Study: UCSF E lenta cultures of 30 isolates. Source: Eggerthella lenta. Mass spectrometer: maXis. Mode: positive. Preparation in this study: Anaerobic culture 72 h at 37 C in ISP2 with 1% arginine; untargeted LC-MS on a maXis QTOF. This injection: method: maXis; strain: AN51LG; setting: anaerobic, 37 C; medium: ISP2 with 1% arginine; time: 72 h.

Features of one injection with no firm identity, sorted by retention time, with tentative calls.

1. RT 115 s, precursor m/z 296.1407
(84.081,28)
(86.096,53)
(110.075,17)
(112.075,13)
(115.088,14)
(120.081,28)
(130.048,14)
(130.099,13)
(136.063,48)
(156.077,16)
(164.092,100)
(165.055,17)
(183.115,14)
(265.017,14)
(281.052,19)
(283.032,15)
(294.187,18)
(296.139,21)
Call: By mass alone: 120.081 C8H10N+, 86.096 C5H12N+, 84.081 C5H10N+. Commonly read as 120.081 (phenylalanine immonium), 86.096 (leucine or isoleucine immonium), 84.081 (lysine or pipecolate immonium), though other structures fit.

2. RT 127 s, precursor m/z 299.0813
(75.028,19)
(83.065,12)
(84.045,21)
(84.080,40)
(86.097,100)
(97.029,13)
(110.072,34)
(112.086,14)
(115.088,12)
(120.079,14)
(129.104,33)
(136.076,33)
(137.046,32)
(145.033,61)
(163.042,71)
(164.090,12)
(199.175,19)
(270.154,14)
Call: Fragment formulas: 163.042 C6H11O3S+, 145.033 C6H9O2S+, 136.076 C8H10NO+, 110.072 C5H8N3+, 86.097 C5H12N+, 84.080 C5H10N+. Likely 5'-Methylthioinosine, CSCC1OC(n2cnc3c(=O)[nH]cnc32)C(O)C1O (C11H14N4O4S, [M+H]+).
Ranked candidates for C11H14N4O4S [M+H]+: 5'-Methylthioinosine, CSCC1OC(n2cnc3c(=O)[nH]cnc32)C(O)C1O: 71%; other: 29%

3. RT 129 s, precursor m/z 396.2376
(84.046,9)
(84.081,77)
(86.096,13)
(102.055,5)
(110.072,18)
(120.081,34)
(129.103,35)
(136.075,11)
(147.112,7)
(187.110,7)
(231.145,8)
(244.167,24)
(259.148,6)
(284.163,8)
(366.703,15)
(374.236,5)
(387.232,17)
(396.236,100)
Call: By mass alone: 120.081 C8H10N+, 86.096 C5H12N+, 84.081 C5H10N+. Commonly read as 120.081 (phenylalanine immonium), 86.096 (leucine or isoleucine immonium), 84.081 (lysine or pipecolate immonium), though other structures fit.

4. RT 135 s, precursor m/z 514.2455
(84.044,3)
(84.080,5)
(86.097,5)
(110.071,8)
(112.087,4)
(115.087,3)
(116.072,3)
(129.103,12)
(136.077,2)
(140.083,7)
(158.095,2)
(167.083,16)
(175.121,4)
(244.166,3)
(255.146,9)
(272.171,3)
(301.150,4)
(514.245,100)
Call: Peaks explained: 167.083 C8H11N2O2+, 129.103 C6H13N2O+. Ion C21H36N7O6S+, likely [M+H]+ of C21H35N7O6S; structure open.
Ranked candidates for C21H35N7O6S [M+H]+: CSCCC(NC(=O)C1CCC(=O)N1)C(=O)N1CCCC1C(=O)NC(CCCNC(=N)N)C(=O)O (in silico): 10%; other: 90%

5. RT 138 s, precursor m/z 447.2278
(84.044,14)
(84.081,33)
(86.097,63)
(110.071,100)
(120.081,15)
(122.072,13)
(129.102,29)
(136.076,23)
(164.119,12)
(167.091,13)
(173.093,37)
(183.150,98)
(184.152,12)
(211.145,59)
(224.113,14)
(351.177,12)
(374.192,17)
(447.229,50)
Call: By mass alone: 110.071 C5H8N3+, 86.097 C5H12N+, 84.081 C5H10N+. Commonly read as 110.071 (histidine immonium), 86.097 (leucine or isoleucine immonium), 84.081 (lysine or pipecolate immonium), though other structures fit.

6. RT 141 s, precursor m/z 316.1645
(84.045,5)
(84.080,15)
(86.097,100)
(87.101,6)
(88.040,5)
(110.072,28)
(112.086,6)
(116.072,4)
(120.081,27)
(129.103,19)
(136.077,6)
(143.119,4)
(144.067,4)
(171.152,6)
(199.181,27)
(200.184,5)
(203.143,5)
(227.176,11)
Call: Best ion formula, uncertain: C12H22N5O5+. This spectrum alone may not be enough to confirm it.

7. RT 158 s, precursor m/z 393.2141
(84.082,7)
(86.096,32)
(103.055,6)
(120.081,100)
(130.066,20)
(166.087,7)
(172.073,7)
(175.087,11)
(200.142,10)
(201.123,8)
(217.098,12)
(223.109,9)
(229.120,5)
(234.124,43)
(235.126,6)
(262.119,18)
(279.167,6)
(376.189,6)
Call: Fragments: 262.119 C13H16N3O3+, 234.124 C12H16N3O2+, 217.098 C12H13N2O2+, 130.066 C9H8N+, 120.081 C8H10N+, 86.096 C5H12N+. [M+H]+ of C19H28N4O5; a weak lead is Asn-Phe-Leu, CC(C)CC(NC(=O)C(Cc1ccccc1)NC(=O)C(N)CC(N)=O)C(=O)O or something close to it. Likely class: Polypeptides.
Ranked candidates for C19H28N4O5 [M+H]+: Asn-Phe-Leu, CC(C)CC(NC(=O)C(Cc1ccccc1)NC(=O)C(N)CC(N)=O)C(=O)O: 32%; Asn-Phe-Ile, CCC(C)C(NC(=O)C(Cc1ccccc1)NC(=O)C(N)CC(N)=O)C(=O)O: 9%; other: 59%

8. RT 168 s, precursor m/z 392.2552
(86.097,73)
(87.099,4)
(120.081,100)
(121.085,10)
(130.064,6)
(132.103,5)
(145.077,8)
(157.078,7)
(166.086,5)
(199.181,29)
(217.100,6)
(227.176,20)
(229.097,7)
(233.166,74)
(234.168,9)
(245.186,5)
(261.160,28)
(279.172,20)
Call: Peaks explained: 233.166 C14H21N2O+, 120.081 C8H10N+. [M+H]+ of C21H33N3O4; a weak lead is Leu-Ile-Phe, CCC(C)C(NC(=O)C(N)CC(C)C)C(=O)NC(Cc1ccccc1)C(=O)O or something close to it. Likely class: Polypeptides.
Ranked candidates for C21H33N3O4 [M+H]+: Leu-Leu-Phe, CC(C)CC(N)C(=O)NC(CC(C)C)C(=O)NC(Cc1ccccc1)C(=O)O: 14%; Ile-Leu-Phe, CCC(C)C(N)C(=O)NC(CC(C)C)C(=O)NC(Cc1ccccc1)C(=O)O: 5%; Ile-Ile-Phe, CCC(C)C(N)C(=O)NC(C(=O)NC(Cc1ccccc1)C(=O)O)C(C)CC: 4%; Leu-Ile-Phe, CCC(C)C(NC(=O)C(N)CC(C)C)C(=O)NC(Cc1ccccc1)C(=O)O: 3%; other: 74%

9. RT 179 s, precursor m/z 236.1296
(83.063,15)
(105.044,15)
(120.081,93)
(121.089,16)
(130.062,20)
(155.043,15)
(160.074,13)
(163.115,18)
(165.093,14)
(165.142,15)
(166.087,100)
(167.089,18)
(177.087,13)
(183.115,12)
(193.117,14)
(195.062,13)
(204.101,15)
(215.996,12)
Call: Main product ions: 166.087 C9H12NO2+, 120.081 C8H10N+. Ion C13H18NO3+, likely [M+H]+ of C13H17NO3; structure open.

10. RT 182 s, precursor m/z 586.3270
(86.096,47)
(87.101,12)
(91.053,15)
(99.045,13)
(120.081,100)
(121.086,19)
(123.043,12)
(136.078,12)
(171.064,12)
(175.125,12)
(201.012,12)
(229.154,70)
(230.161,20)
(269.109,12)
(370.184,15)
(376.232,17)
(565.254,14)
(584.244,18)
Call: By mass alone: 120.081 C8H10N+, 86.096 C5H12N+. Commonly read as 120.081 (phenylalanine immonium), 86.096 (leucine or isoleucine immonium), though other structures fit.

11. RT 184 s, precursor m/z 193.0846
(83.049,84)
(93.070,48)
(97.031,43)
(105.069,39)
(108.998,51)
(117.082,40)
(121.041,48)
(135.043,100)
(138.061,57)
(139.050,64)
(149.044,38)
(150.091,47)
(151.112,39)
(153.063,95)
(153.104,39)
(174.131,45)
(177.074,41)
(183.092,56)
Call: By mass alone: 139.050 C6H7N2O2+, 93.070 C7H9+.

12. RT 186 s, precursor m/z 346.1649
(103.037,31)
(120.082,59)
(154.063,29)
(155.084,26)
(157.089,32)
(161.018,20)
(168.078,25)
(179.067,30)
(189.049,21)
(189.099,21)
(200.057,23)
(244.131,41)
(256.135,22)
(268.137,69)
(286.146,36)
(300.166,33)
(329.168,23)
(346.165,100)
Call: Composition C19H24NO5+; not identified further. This scan alone may not settle the call. Much of the strong signal is not assigned to this ion.

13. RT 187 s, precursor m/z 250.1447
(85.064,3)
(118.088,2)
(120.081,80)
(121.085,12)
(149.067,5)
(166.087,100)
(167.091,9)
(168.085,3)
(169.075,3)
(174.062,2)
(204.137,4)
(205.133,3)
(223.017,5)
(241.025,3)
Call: Composition C14H20NO3+; not identified further. This scan alone may not settle the call.

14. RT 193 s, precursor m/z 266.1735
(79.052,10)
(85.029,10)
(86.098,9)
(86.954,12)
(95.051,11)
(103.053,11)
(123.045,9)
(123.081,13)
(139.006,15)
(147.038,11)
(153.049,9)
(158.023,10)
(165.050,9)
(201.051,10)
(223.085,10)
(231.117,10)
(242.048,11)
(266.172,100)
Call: Composition C13H25NNaO3+; not identified further. Another ion of the same compound would help confirm this.

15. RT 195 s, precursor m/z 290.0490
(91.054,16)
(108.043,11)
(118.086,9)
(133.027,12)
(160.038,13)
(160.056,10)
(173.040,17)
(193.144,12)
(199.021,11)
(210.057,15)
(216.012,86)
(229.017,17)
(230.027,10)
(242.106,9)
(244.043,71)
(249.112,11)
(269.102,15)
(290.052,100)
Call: Neutral losses: CH2O2 to 244.043. By mass alone: 91.054 C7H7+. Commonly read as 91.054 (benzyl or tropylium), though other structures fit.
